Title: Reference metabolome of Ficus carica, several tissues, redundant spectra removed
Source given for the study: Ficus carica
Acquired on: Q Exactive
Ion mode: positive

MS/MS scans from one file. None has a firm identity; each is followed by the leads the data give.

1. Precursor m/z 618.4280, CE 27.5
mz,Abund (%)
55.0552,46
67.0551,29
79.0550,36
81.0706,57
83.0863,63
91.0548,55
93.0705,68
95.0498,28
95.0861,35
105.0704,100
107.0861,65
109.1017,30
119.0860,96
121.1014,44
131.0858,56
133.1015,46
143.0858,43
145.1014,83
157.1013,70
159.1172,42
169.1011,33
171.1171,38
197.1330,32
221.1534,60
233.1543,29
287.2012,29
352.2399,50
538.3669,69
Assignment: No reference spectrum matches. No formula scored well. Fragments with one fitting formula: 145.1014 C11H13+, 119.0860 C9H11+, 105.0704 C8H9+.

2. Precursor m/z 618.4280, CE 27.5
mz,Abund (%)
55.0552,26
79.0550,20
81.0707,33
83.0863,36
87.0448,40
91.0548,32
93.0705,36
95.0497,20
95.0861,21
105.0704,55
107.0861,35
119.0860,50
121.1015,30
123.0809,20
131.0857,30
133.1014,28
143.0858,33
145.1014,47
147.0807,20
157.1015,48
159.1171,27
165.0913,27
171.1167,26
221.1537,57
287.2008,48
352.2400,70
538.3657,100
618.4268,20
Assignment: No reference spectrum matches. No formula scored well. Fragments with one fitting formula: 157.1015 C12H13+, 119.0860 C9H11+, 105.0704 C8H9+.

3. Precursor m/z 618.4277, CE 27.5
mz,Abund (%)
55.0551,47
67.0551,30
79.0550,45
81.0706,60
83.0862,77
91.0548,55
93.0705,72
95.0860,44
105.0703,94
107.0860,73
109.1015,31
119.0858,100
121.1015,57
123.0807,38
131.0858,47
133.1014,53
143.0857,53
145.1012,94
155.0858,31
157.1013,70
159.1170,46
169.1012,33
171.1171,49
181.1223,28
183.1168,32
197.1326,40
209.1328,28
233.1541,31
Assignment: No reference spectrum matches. No formula scored well. Fragments with one fitting formula: 145.1012 C11H13+, 119.0858 C9H11+, 105.0703 C8H9+.

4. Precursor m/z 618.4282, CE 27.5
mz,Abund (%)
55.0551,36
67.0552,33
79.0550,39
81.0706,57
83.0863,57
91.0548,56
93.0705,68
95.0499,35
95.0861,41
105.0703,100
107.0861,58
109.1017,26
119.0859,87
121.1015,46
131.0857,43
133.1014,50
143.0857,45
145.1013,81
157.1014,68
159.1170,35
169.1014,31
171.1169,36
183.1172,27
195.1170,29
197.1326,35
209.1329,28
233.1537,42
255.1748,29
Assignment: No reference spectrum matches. Ranked ion formulas (unconfirmed): C36H61NO5P+ 0.08. Fragments with one fitting formula: 145.1013 C11H13+, 119.0859 C9H11+, 105.0703 C8H9+.

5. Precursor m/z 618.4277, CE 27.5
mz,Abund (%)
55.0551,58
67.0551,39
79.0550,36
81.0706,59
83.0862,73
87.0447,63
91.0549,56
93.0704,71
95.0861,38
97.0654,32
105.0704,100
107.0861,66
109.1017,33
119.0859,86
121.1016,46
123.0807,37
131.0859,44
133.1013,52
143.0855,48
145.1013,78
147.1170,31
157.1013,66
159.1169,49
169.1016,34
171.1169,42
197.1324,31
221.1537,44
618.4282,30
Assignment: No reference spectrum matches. No formula scored well. Fragments with one fitting formula: 145.1013 C11H13+, 119.0859 C9H11+, 105.0704 C8H9+.

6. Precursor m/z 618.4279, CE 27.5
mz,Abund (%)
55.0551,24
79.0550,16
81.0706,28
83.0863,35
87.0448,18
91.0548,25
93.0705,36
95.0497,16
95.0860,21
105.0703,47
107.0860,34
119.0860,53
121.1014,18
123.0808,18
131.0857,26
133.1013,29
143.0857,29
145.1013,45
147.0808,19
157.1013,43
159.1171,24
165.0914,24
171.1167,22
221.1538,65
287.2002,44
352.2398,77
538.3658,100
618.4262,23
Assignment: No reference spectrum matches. Ranked ion formulas (unconfirmed): C36H61NO5P+ 0.11. Fragments with one fitting formula: 145.1013 C11H13+, 119.0860 C9H11+, 105.0703 C8H9+.

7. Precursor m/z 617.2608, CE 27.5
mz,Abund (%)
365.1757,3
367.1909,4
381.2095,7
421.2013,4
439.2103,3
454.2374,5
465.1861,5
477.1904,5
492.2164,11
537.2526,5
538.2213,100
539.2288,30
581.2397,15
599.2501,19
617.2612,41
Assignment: Ion formula probably C33H37N4O8+. Likely class: Tetrapyrroles and derivatives.

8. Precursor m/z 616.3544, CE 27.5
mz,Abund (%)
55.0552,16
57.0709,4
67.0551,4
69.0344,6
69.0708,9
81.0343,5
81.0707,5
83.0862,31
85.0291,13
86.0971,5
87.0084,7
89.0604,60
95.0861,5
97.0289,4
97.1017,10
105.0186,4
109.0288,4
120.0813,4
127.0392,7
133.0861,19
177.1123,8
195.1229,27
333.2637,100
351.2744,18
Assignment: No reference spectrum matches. No formula scored well. Fragments with one fitting formula: 133.0861 C6H13O3+, 97.1017 C7H13+, 89.0604 C4H9O2+. Commonly read as 133.0861 (polyethylene glycol unit), 89.0604 (polyethylene glycol unit), though other structures fit.

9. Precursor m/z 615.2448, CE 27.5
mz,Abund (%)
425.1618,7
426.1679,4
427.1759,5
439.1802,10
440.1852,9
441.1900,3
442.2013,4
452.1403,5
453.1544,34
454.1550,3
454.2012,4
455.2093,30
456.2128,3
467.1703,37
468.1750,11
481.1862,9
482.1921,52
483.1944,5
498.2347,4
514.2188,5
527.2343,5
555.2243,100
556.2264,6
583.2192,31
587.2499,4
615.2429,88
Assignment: Ion C33H35N4O8+, likely [M+H]+ of C33H34N4O8; structure open.

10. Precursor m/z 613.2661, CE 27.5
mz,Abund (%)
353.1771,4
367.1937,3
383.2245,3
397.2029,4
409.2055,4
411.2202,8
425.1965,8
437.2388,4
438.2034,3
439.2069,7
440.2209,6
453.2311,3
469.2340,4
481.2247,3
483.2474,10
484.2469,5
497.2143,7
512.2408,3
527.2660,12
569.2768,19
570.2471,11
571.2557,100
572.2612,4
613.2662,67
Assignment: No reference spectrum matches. No formula scored well. Precursor loses C2H2O to 571.2557, CO2 to 569.2768, C3H2O3 to 527.2660.

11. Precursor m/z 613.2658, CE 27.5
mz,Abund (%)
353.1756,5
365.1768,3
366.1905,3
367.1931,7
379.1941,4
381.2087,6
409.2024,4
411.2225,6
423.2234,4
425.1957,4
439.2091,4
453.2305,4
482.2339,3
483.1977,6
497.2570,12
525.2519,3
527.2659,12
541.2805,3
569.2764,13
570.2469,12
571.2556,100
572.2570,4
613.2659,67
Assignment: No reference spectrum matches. No formula scored well. Precursor loses C2H2O to 571.2556, CO2 to 569.2764, C3H2O3 to 527.2659.

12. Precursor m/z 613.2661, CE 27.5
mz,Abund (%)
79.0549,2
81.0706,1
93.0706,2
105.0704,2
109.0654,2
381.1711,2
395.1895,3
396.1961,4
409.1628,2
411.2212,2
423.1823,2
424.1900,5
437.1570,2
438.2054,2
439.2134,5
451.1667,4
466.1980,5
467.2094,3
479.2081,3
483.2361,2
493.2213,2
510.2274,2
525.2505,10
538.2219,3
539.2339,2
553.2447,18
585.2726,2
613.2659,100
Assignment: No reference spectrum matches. Ranked ion formulas (unconfirmed): C34H37N4O7+ 0.09. Precursor loses C2H4O2 to 553.2447, C6H10O4 to 467.2094. Fragments with one fitting formula: 109.0654 C7H9O+, 105.0704 C8H9+.

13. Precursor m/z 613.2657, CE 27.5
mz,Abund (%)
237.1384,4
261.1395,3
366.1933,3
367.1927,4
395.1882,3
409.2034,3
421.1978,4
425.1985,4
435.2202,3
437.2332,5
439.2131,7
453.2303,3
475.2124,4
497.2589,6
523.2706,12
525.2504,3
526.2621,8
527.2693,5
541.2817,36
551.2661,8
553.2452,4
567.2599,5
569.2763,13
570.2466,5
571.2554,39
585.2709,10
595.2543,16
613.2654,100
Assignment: Ion C34H37N4O7+, likely [M+H]+ of C34H36N4O7; structure open. Likely class: Tetrapyrroles and derivatives.

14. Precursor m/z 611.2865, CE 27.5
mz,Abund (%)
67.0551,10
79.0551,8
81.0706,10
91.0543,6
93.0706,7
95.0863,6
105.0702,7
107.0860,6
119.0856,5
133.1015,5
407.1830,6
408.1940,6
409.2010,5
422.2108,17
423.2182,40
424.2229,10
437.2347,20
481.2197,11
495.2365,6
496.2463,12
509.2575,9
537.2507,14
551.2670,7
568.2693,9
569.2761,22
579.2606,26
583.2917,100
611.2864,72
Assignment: Ion formula probably C35H39N4O6+. Likely class: Tetrapyrroles and derivatives.

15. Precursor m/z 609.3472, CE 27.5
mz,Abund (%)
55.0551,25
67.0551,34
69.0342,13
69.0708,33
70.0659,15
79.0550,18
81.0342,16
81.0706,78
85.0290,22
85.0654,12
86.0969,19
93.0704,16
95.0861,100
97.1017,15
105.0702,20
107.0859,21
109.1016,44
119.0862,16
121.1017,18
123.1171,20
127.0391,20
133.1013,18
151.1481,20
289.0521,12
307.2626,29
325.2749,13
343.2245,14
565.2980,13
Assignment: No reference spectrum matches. No formula scored well. Fragments with one fitting formula: 109.1016 C8H13+, 95.0861 C7H11+, 85.0290 C4H5O2+.

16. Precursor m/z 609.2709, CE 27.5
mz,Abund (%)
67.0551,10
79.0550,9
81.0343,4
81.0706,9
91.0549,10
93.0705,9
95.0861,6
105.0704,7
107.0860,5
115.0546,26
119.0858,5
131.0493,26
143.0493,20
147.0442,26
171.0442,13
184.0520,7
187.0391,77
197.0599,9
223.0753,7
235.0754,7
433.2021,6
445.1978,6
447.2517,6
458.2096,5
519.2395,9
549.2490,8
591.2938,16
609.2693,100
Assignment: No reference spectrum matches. Ranked ion formulas (unconfirmed): C34H41O10+ 0.21; C29H46NaO10S+ 0.08. Fragments with one fitting formula: 115.0546 C9H7+, 93.0705 C7H9+, 91.0549 C7H7+.

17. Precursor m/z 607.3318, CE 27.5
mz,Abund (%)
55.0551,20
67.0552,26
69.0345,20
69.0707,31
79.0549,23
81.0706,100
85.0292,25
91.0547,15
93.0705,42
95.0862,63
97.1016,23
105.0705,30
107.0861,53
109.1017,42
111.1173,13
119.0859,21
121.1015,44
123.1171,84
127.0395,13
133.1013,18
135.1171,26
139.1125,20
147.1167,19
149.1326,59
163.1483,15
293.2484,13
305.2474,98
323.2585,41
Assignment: Ion formula probably C29H51O13+.

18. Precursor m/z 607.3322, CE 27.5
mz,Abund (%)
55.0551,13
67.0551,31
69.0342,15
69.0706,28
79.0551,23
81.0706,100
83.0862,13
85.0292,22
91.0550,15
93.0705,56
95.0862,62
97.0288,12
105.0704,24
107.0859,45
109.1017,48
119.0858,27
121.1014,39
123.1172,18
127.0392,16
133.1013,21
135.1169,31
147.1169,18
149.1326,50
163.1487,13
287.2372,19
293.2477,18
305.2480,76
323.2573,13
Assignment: Ion formula probably C29H51O13+.

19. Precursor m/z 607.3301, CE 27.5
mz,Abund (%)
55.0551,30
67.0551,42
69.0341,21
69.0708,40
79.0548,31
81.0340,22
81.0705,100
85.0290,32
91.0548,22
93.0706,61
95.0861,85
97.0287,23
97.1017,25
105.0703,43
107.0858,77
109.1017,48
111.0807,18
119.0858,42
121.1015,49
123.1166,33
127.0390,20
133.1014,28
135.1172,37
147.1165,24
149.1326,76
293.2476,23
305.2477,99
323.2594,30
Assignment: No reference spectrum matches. No formula scored well. Fragments with one fitting formula: 107.0858 C8H11+, 95.0861 C7H11+, 81.0705 C6H9+.
